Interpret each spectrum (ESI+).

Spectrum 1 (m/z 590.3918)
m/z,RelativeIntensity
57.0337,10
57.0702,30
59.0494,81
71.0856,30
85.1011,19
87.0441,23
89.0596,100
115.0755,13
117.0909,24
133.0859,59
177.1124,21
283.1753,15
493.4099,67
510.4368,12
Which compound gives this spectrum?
Low-mass fragments fit 133.0859 C6H13O3+, 117.0909 C6H13O2+, 115.0755 C6H11O2+, 89.0596 C4H9O2+, 87.0441 C4H7O2+, 85.1011 C6H13+, 71.0856 C5H11+, 59.0494 C3H7O+, 57.0702 C4H9+, 57.0337 C3H5O+. Formula: undetermined. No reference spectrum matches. Retention time: 8.4 min.

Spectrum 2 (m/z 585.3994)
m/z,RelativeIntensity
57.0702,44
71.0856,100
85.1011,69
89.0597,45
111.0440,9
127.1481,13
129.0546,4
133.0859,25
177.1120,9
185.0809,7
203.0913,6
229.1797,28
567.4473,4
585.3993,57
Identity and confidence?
Tentative formulas, best first: C32H57O9+ (97% of fragment height). If right, neutral C32H56O9, [M+H]+. Under C32H57O9+: fragment formulas: 229.1797 C13H25O3+, 203.0913 C9H15O5+, 185.0809 C9H13O4+, 129.0546 C6H9O3+, 127.1481 C9H19+, 111.0440 C6H7O2+, 85.1011 C6H13+, 71.0856 C5H11+, 57.0702 C4H9+. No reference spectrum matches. Retention time: 8.1 min.

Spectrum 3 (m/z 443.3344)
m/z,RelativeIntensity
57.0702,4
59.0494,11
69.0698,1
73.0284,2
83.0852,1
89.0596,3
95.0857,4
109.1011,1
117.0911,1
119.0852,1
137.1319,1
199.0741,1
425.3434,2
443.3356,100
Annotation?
Low-mass fragments fit 137.1319 C10H17+, 119.0852 C9H11+, 117.0911 C6H13O2+, 109.1011 C8H13+, 95.0857 C7H11+, 89.0596 C4H9O2+, 83.0852 C6H11+, 73.0284 C3H5O2+, 69.0698 C5H9+, 59.0494 C3H7O+, 57.0702 C4H9+. Formula: undetermined. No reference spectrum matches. Retention time: 8.8 min.

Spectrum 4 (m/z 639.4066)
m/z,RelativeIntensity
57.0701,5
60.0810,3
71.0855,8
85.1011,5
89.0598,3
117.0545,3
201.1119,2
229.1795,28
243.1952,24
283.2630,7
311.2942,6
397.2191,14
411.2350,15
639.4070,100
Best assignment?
Low-mass fragments fit 117.0545 C5H9O3+, 89.0598 C4H9O2+, 85.1011 C6H13+, 71.0855 C5H11+, 60.0810 C3H10N+, 57.0701 C4H9+. Formula: undetermined. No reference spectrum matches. Retention time: 8.2 min.

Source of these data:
Source given for the study: built environment
Instrument: Q Exactive
This injection: method: C18 positive ESI Q Exactive Plus; surface location: floor_lab; setting: research building; material: concrete surface swab; extract: 50% ethanol
Data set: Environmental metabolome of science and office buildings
Keywords: built environment
